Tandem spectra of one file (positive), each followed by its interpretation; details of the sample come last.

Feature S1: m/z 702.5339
| 57.0338 | 12 | = C3H5O+
| 59.0494 | 100 | = C3H7O+
| 60.0527 | 2 |
| 81.0698 | 1 |
| 87.0440 | 2 |
| 89.0596 | 1 |
| 97.0647 | 1 |
| 99.0804 | 5 | = C6H11O+
| 100.0756 | 1 |
| 101.0961 | 3 |
| 115.0753 | 9 | = C6H11O2+
| 117.0909 | 52 | = C6H13O2+
| 118.0943 | 2 |
| 125.0959 | 1 |
| 157.1225 | 2 |
| 158.1171 | 2 |
| 175.1327 | 26 | = C9H19O3+
| 176.1361 | 1 |
| 227.1273 | 1 |
| 233.1746 | 10 | = C12H25O4+
| 291.2167 | 3 |
| 702.5342 | 2 | = precursor
-> Ion formula probably C35H76NO12+. Estimated probability 0.68. Retention 5.8 min.

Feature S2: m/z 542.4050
| 55.0545 | 16 | = C4H7+
| 59.0494 | 100 | = C3H7O+
| 71.0491 | 26 | = C4H7O+
| 81.0698 | 23 | = C6H9+
| 83.0854 | 18 | = C6H11+
| 89.0596 | 30 |
| 93.0698 | 21 | = C7H9+
| 95.0855 | 21 | = C7H11+
| 97.1012 | 25 | = C7H13+
| 99.0441 | 18 | = C5H7O2+
| 101.0597 | 19 | = C5H9O2+
| 107.0854 | 35 | = C8H11+
| 109.1012 | 36 | = C8H13+
| 117.0908 | 33 | = C6H13O2+
| 121.1013 | 16 | = C9H13+
| 125.0960 | 61 | = C8H13O+
| 127.1116 | 28 | = C8H15O+
| 143.1066 | 36 | = C8H15O2+
| 153.0908 | 17 | = C9H13O2+
| 155.1062 | 17 | = C9H15O2+
| 189.1119 | 22 | = C9H17O4+
| 489.3589 | 18 |
-> Ion C30H56NO7+, likely [M+NH4]+ of C30H52O7; structure open. Likely class: Prenol lipids. Estimated probability 0.86. Retention 5.9 min.
Possible structures for C30H52O7 [M+NH4]+ (probability): Pseudodehydrothyrsiferol, C=C(CCC(O)C1(C)CCC(C(C)(C)O)O1)C1CCC2OC(C3(C)CCC(C(C)(C)O)O3)CCC2(C)O1 15% | CC(CO)C1CCC(C)(C2CCC(C)(C3CCC(C4(C)CCC(C5(C)CCC(C(C)(C)O)O5)O4)O3)O2)O1 6% | something else 79%

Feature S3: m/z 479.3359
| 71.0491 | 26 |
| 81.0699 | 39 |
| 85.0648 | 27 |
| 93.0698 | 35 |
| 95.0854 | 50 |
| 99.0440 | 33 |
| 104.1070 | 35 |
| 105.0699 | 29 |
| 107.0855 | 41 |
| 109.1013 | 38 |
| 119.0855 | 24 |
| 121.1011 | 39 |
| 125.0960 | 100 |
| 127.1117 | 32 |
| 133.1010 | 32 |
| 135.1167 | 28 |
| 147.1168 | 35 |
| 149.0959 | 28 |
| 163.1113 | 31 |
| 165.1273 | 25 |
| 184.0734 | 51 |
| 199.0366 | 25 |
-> By mass alone: 165.1273 C11H17O+, 163.1113 C11H15O+, 149.0959 C10H13O+, 147.1168 C11H15+, 135.1167 C10H15+, 133.1010 C10H13+, 127.1117 C8H15O+, 125.0960 C8H13O+, 121.1011 C9H13+, 119.0855 C9H11+, 109.1013 C8H13+, 107.0855 C8H11+, 105.0699 C8H9+, 104.1070 C5H14NO+, 99.0440 C5H7O2+, 95.0854 C7H11+, 93.0698 C7H9+, 85.0648 C5H9O+, 81.0699 C6H9+, 71.0491 C4H7O+. Possible markers: 104.1070 (choline). Retention 5.9 min.

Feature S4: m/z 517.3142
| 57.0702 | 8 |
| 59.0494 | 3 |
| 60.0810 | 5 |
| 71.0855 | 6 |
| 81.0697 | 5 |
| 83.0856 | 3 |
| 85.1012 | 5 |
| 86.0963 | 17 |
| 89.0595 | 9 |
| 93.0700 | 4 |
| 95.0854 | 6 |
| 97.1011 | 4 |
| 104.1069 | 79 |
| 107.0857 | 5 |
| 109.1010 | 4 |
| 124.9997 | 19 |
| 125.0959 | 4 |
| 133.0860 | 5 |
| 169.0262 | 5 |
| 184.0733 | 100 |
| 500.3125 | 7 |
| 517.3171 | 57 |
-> By mass alone: 107.0857 C8H11+, 104.1069 C5H14NO+, 95.0854 C7H11+, 89.0595 C4H9O2+, 86.0963 C5H12N+, 71.0855 C5H11+, 60.0810 C3H10N+, 57.0702 C4H9+. Possible markers: 104.1069 (choline). Retention 5.9 min.

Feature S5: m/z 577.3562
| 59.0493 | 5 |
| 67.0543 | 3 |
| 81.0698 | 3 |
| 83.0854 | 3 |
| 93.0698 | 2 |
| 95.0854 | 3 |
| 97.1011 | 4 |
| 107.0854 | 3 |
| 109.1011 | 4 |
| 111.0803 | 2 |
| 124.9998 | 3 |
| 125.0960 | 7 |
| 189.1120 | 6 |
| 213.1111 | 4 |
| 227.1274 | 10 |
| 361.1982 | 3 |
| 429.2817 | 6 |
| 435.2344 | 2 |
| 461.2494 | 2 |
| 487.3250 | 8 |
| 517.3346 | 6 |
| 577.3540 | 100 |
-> Mass differences fit C2H4O2 to 517.3346. By mass alone: 125.0960 C8H13O+, 111.0803 C7H11O+, 109.1011 C8H13+, 107.0854 C8H11+, 97.1011 C7H13+, 95.0854 C7H11+, 93.0698 C7H9+, 83.0854 C6H11+, 81.0698 C6H9+, 67.0543 C5H7+, 59.0493 C3H7O+. Retention 5.8 min.

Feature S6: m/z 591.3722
| 67.0543 | 2 | = C5H7+
| 83.0855 | 2 | = C6H11+
| 95.0854 | 4 | = C7H11+
| 97.1011 | 5 | = C7H13+
| 107.0855 | 2 | = C8H11+
| 125.0960 | 8 | = C8H13O+
| 137.0596 | 7 | = C8H9O2+
| 189.1119 | 8 | = C9H17O4+
| 203.1064 | 2 | = C13H15O2+
| 213.1113 | 2 | = C11H17O4+
| 227.1276 | 13 | = C12H19O4+
| 228.1309 | 2 |
| 245.1382 | 2 | = C12H21O5+
| 247.0600 | 3 |
| 385.2205 | 4 | = C18H34NaO7+
| 397.2216 | 2 |
| 415.2323 | 3 |
| 487.3239 | 3 | = C24H48NaO8+ (C4H8O3 lost)
| 545.3658 | 16 | = C27H54NaO9+ (CH2O2 lost)
| 546.3691 | 2 |
| 555.3154 | 2 |
| 591.3715 | 100 | = precursor
-> Ion formula probably C28H56NaO11+. Another ion of the same compound would help confirm this. Estimated probability 0.73. Retention 5.9 min.

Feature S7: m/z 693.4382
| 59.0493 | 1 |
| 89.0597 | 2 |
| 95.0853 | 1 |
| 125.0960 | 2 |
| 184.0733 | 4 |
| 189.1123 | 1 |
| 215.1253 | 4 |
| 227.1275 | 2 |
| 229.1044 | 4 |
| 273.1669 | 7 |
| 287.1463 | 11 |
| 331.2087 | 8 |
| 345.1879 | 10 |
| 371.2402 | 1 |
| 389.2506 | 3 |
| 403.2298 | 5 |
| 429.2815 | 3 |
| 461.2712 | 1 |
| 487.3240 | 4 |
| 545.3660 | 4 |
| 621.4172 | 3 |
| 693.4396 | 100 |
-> By mass alone: 125.0960 C8H13O+, 95.0853 C7H11+, 89.0597 C4H9O2+, 59.0493 C3H7O+. Retention 5.8 min.

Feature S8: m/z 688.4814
| 57.0338 | 10 | = C3H5O+
| 59.0494 | 100 | = C3H7O+
| 60.0527 | 2 |
| 81.0697 | 2 |
| 87.0440 | 2 |
| 89.0596 | 2 |
| 97.0647 | 2 |
| 99.0804 | 4 |
| 100.0755 | 2 |
| 101.0960 | 3 |
| 103.0753 | 3 |
| 115.0752 | 9 | = C6H11O2+
| 117.0909 | 44 | = C6H13O2+
| 118.0942 | 2 |
| 125.0959 | 2 |
| 131.0702 | 33 | = C6H11O3+
| 175.1327 | 18 | = C9H19O3+
| 184.0732 | 6 |
| 189.1120 | 9 | = C9H17O4+
| 227.1271 | 3 |
| 233.1742 | 5 | = C12H25O4+
| 247.1536 | 5 | = C12H23O5+
-> Ion C33H70NO13+, likely [M+NH4]+ of C33H66O13; structure open. Estimated probability 0.87. Retention 5.8 min.

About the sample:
Source given for the study: built environment
Instrument: Q Exactive
Preparation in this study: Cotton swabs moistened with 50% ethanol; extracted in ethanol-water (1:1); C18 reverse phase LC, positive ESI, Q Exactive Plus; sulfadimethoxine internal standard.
Surface location: floor_addIfOfficeOrLab
Material: linoleum surface swab
Setting: office building
Method: C18 positive ESI Q Exactive Plus
Extract: 50% ethanol
Project: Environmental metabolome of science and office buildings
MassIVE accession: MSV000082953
